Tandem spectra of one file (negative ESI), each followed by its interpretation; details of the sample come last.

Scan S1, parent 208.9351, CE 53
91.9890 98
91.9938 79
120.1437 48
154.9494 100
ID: Reads as inorganic or metal-containing ion. A better scan would help confirm this. Estimated probability 0.78. The spectrum may be mixed. RT = 621 s

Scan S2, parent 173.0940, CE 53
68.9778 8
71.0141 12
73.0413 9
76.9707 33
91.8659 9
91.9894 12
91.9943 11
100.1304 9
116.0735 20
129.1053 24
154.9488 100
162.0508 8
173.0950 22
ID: Small ions: 71.0141 C3H3O2-. The spectrum may be mixed. RT = 624 s

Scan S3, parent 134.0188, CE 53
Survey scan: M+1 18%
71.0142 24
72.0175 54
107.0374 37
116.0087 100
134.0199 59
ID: Ion formula probably C5HN4O-. What was isolated is the M+1 isotope of that ion. RT = 624 s

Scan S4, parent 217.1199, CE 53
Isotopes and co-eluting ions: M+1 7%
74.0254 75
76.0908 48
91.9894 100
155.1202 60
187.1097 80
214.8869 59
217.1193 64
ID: Ion formula C9H17N2O4-; adduct and structure open. A better scan would help confirm this. RT = 621 s

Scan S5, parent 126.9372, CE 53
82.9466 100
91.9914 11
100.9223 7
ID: Reads as inorganic or metal-containing ion. A better scan would help confirm this. Estimated probability 0.78. RT = 621 s

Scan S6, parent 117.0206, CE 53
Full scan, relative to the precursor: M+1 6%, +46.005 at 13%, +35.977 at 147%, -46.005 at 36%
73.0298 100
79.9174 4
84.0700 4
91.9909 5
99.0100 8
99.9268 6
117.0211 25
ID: Ion formula probably C5HN4-. This ion alone may not settle the call. RT = 621 s

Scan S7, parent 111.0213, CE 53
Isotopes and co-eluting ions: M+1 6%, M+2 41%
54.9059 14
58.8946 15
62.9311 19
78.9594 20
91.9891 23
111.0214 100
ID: Reads as inorganic or metal-containing ion. Estimated probability 0.65. RT = 624 s

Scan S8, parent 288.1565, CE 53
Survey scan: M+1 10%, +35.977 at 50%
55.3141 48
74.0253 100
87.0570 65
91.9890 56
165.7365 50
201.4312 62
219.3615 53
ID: Ion C12H22N3O5-, likely [M-H]- of C12H23N3O5; structure open. RT = 621 s

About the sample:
MS platform: Thermo Q Exactive Orbitrap
Preparation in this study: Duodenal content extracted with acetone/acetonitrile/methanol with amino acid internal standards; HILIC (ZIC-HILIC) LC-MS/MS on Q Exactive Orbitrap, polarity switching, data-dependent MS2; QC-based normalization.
Sample metadata: run type: pooled QC; material: Duodenum; sample source: Quality Control; treatment group: Quality Control; chromatography: HILIC; Merck SeQuant ZIC-HILIC (150 x 2.1 mm, 5 µm)
Study: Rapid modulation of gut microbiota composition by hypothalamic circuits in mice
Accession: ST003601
